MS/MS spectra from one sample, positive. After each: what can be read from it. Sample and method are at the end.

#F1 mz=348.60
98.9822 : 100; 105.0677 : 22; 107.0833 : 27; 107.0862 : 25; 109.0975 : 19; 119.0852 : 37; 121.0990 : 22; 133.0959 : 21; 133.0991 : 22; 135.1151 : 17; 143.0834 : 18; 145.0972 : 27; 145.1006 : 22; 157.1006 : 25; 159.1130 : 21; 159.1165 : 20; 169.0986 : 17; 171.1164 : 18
Fragments with one fitting formula: 119.0852 C9H11+. RT = 25.5 min

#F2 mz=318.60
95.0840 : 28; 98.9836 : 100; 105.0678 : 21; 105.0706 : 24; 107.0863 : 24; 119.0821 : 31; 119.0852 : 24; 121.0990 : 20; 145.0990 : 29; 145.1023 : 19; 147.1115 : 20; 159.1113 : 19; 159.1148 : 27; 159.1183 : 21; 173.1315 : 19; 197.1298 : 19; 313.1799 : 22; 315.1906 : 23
No annotation. RT = 25.5 min

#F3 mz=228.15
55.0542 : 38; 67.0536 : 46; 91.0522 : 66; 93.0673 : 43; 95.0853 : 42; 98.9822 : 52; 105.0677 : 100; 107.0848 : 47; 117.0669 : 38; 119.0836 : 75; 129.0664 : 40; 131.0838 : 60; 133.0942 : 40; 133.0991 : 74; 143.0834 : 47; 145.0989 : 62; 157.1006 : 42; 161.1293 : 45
Fragments with one fitting formula: 95.0853 C7H11+, 55.0542 C4H7+. RT = 25.5 min

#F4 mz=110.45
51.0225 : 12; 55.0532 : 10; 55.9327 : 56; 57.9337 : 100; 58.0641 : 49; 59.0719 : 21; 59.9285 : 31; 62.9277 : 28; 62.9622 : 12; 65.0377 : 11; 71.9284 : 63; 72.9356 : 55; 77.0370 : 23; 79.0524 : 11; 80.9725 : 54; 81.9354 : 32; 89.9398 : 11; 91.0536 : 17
Not annotated. RT = 25.5 min

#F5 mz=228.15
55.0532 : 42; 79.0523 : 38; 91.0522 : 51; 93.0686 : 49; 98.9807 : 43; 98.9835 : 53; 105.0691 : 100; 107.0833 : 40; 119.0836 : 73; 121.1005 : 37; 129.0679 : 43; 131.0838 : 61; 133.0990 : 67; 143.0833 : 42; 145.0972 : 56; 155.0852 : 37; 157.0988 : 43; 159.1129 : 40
Fragments with one fitting formula: 155.0852 C12H11+. RT = 25.5 min

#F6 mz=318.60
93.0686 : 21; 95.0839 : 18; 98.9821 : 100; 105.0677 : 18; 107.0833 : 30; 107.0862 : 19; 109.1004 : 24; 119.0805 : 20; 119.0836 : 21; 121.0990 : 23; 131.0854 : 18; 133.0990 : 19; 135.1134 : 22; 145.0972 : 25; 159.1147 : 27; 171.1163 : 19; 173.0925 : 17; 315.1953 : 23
Unknown. RT = 25.5 min

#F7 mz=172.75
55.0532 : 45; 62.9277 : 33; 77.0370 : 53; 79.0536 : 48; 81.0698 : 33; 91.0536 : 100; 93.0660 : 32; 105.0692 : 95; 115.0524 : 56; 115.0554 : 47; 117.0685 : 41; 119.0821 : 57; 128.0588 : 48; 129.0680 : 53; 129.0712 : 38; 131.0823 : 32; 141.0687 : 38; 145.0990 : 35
Unassigned. RT = 25.5 min

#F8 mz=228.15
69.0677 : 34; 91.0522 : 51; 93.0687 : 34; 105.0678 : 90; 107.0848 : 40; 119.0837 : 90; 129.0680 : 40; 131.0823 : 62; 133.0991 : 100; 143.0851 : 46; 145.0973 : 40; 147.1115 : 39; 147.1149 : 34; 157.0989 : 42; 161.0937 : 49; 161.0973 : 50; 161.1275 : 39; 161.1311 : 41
Unassigned. RT = 25.5 min

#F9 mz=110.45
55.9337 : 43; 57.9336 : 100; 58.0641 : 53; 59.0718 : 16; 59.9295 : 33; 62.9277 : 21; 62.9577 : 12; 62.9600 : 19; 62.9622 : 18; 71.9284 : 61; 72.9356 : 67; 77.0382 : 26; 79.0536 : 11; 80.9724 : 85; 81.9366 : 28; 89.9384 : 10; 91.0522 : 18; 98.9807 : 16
Not annotated. RT = 25.5 min

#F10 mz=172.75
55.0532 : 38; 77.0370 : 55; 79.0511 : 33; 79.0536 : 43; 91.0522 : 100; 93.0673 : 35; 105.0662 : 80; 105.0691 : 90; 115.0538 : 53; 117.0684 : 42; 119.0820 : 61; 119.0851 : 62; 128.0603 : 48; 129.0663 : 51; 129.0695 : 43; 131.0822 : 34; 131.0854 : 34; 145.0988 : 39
No annotation. RT = 25.5 min

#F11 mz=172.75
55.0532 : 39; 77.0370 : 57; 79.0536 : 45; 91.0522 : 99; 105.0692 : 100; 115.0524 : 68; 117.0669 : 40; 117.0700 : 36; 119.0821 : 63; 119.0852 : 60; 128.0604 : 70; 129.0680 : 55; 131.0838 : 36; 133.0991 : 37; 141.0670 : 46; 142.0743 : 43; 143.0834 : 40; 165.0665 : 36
Unassigned. RT = 25.5 min

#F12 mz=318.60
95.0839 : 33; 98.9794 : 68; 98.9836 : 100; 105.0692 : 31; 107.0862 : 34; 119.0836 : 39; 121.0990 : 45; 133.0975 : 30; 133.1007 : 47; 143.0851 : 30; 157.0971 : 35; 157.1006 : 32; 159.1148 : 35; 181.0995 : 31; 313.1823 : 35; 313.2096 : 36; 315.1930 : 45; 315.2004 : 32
Not annotated. RT = 25.5 min

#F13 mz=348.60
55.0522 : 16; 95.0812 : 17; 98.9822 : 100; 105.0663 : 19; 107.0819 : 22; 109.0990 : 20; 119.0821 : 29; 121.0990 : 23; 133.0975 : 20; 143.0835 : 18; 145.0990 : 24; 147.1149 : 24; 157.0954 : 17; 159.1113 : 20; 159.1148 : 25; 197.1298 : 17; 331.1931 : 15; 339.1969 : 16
Fragments with one fitting formula: 107.0819 C3H11N2O2+, 105.0663 C3H9N2O2+. RT = 25.5 min

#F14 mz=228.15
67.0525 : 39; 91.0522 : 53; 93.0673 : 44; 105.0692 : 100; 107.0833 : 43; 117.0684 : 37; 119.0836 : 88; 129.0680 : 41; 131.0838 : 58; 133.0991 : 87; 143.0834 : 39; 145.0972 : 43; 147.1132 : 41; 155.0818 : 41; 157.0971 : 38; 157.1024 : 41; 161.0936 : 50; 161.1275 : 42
No confident match or formula. RT = 25.5 min

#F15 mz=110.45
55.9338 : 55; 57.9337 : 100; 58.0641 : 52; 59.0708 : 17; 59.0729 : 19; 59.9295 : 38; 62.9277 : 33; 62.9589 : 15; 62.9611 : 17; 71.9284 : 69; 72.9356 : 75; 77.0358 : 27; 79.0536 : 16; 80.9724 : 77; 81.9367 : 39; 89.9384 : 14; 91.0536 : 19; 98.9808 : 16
Unassigned. RT = 25.5 min

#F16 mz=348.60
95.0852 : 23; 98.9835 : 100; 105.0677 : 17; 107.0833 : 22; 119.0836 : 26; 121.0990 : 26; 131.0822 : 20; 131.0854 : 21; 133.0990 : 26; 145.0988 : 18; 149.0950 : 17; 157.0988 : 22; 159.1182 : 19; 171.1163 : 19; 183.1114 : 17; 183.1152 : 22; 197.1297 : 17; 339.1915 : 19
Fragments with one fitting formula: 95.0852 C7H11+. RT = 25.5 min

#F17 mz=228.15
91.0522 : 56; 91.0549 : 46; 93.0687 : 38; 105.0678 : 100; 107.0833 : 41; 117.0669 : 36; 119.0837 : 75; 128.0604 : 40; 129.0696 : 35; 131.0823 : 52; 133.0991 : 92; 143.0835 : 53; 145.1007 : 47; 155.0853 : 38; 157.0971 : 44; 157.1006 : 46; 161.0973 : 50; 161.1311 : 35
Fragments with one fitting formula: 155.0853 C12H11+, 129.0696 C10H9+. RT = 25.5 min

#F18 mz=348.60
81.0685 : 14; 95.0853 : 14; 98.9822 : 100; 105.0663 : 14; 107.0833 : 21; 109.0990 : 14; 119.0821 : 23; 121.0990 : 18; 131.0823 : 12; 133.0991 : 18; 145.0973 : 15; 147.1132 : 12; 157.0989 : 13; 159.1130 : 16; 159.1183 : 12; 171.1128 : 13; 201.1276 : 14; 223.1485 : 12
Fragments with one fitting formula: 147.1132 C6H15N2O2+, 105.0663 C3H9N2O2+, 95.0853 C7H11+. RT = 25.5 min

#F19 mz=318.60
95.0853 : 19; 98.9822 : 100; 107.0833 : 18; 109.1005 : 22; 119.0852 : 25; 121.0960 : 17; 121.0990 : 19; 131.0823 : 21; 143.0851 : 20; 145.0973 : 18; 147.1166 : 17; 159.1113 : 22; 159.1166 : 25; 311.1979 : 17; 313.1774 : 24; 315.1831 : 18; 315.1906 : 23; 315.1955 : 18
Fragments with one fitting formula: 95.0853 C7H11+. RT = 25.5 min

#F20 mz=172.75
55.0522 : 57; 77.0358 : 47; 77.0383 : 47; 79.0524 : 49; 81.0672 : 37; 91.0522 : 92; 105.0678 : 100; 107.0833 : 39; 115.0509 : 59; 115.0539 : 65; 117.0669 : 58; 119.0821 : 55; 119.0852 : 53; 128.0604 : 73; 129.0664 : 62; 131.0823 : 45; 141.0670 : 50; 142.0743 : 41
No confident match or formula. RT = 25.5 min

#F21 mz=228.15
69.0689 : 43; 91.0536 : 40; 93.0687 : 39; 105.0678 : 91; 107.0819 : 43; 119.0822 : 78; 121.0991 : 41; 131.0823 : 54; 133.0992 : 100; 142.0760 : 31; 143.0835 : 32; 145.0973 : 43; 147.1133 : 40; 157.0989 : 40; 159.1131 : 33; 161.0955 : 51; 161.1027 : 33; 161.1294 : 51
Fragments with one fitting formula: 107.0819 C3H11N2O2+. RT = 25.5 min

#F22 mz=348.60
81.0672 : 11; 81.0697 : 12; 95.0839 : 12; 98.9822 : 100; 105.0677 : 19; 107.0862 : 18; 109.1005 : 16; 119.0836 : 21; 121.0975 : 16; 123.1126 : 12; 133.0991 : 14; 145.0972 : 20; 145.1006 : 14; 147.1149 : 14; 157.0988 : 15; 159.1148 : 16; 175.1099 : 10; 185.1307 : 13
Fragments with one fitting formula: 121.0975 C4H13N2O2+, 81.0697 C6H9+. RT = 25.5 min

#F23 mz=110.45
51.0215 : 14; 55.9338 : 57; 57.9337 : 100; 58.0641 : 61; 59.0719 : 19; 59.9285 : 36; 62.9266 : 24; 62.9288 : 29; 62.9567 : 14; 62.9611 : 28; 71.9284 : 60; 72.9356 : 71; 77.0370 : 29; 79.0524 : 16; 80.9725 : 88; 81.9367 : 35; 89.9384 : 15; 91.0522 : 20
Unassigned. RT = 25.5 min

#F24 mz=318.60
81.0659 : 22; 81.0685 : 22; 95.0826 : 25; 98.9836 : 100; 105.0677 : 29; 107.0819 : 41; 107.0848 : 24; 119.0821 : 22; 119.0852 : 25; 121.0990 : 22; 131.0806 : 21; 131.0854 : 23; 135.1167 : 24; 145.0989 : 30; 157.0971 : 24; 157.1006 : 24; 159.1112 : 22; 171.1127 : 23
Fragments with one fitting formula: 107.0819 C3H11N2O2+. RT = 25.5 min

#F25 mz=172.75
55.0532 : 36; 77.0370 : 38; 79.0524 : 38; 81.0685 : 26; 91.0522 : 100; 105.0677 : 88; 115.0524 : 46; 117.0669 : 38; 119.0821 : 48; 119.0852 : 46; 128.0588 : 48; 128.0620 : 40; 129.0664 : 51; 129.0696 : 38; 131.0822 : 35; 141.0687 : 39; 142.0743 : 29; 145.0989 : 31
Unassigned. RT = 25.5 min

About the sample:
Study organism: Water
Study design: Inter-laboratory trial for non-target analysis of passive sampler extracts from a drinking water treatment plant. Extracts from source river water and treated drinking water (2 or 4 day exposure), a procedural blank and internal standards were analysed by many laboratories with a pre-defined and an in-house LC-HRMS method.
Material: river water passive sampler extract
Method: in-house method, reversed-phase LC-HRMS
